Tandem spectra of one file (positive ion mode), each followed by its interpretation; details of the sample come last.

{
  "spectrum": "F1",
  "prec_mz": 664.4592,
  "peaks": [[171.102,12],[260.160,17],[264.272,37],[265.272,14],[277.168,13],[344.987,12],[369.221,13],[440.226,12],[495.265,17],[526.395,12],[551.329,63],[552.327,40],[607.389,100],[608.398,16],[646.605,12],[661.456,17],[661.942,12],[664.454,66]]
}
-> Best ion formula, uncertain: C42H64O4P+. The selected precursor is its M+1 isotope peak. Observed at 594 s.

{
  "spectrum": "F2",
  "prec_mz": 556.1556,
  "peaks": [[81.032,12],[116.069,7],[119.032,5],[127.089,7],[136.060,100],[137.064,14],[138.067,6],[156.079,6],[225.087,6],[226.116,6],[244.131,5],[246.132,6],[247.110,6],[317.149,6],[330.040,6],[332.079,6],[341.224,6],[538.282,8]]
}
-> Ion C20H27N7O10P+, likely [M+H]+ of C20H26N7O10P; structure open. Observed at 48 s.
Possible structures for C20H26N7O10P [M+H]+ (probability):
- Cc1cn(C2CC(OP(=O)(O)OCC3OC(n4cnc5c(N)ncnc54)CC3O)C(CO)O2)c(=O)[nH]c1=O: 0.37
- Cc1cn(C2CC(O)C(COP(=O)(O)OC3CC(n4cnc5c(N)ncnc54)OC3CO)O2)c(=O)[nH]c1=O: 0.10
- Cc1cn(C2CC(O)C(COP(=O)(O)OCC3OC(n4cnc5c(N)ncnc54)CC3O)O2)c(=O)[nH]c1=O: 0.08
- Cc1cn(C2CC(CO)C(OP(=O)(O)OCC3OC(n4cnc5c(N)ncnc54)CC3O)O2)c(=O)[nH]c1=O: 0.05
- not listed: 0.40
Annotated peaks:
- 136.060 C4H10NO4+
- 156.079 C4H15NO3P+

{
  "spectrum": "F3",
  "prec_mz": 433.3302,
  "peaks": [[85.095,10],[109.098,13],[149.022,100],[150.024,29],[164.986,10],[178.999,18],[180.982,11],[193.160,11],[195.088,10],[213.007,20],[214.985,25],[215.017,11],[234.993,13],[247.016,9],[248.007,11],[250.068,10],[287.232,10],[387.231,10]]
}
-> Best ion formula, uncertain: C27H45O4+. Much of the strong signal is not assigned to this ion. Observed at 618 s.

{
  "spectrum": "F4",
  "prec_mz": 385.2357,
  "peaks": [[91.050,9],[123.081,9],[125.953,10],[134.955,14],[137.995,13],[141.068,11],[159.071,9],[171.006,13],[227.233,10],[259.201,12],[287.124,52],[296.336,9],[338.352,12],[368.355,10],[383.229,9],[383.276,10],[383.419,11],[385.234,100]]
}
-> Ion C22H34NaO4+, likely [M+Na]+ of C22H34O4; structure open. Observed at 551 s.

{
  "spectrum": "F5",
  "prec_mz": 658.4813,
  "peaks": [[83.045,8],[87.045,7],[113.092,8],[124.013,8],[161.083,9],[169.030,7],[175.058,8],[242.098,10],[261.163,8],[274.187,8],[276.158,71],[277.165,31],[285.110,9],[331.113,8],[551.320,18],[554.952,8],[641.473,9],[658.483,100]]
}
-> Best ion formula, uncertain: C36H69NO7P+. This ion alone may not settle the call. Observed at 589 s.

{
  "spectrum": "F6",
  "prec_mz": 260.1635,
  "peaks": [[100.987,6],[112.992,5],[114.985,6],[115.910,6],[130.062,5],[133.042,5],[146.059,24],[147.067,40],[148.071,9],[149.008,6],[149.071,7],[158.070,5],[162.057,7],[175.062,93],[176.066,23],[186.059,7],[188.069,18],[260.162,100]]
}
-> Candidate ion formulas, none certain: C16H22NO2+ (score 0.30, explains 32%). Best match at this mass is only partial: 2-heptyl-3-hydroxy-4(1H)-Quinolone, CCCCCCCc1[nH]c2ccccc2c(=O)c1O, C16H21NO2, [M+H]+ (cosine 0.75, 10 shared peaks). Observed at 391 s.

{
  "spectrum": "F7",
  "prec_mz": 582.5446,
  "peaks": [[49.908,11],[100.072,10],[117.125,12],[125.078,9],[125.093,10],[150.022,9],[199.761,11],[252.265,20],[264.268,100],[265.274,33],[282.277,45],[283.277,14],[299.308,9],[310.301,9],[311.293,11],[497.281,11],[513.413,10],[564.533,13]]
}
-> Likely the lipid Cer 36:1;O3 (C36H71NO4, [M+H]+). Observed at 633 s.
Annotated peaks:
- 264.268 C18H34N+
- 282.277 C18H36NO+
- 311.293 C20H39O2+
- 564.533 C36H70NO3+

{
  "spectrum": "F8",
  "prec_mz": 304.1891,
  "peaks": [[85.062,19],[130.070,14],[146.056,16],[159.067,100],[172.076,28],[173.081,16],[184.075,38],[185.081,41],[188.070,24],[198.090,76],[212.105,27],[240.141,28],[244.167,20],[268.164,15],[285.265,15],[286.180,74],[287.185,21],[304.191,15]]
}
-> Mass differences fit H2O to 286.180, C2H4O2 to 244.167. No confident formula. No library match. Observed at 325 s.

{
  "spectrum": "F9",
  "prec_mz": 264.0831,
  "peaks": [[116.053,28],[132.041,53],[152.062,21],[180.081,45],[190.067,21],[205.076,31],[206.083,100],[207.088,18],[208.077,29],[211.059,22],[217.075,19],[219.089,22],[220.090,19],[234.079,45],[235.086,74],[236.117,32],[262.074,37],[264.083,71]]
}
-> Mass differences fit C5H8O4 to 132.041. No confident formula. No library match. Observed at 344 s.

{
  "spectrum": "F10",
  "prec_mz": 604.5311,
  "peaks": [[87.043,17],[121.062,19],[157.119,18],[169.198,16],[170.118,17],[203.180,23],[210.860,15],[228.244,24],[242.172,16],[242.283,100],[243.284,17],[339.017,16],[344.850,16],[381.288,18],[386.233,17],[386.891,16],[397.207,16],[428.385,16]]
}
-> Fragments with one fitting formula: 87.043 C4H7O2+. Candidate ion formulas, none certain: C38H70NO4+ (score 0.24, explains 41%). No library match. Observed at 559 s.

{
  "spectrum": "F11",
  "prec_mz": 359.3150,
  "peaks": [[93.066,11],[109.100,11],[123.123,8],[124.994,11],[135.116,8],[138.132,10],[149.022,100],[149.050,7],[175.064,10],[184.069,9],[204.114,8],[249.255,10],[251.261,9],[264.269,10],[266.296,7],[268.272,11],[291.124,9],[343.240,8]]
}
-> Best ion formula, uncertain: C21H43O4+. Much of the strong signal is not assigned to this ion. Observed at 550 s.

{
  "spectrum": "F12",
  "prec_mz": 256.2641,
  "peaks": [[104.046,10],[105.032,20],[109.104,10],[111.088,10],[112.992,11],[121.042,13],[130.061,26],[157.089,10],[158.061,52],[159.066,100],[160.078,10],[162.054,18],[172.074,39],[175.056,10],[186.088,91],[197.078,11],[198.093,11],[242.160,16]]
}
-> Best ion formula, uncertain: C16H34NO+. Much of the strong signal is not assigned to this ion. Observed at 330 s.

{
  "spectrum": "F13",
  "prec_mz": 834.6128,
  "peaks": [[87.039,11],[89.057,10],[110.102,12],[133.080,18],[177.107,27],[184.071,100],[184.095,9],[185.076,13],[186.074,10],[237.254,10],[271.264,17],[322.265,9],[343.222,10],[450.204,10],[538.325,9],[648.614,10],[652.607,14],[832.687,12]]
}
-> Best ion formula, uncertain: C47H90KNO6P+. This ion alone may not settle the call. Observed at 467 s.

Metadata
Organism listed for the study: Homo sapiens
Instrument: maXis
Preparation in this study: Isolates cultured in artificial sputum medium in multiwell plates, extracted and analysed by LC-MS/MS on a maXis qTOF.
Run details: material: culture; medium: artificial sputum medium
Study: CF Strains ASM Media
Repository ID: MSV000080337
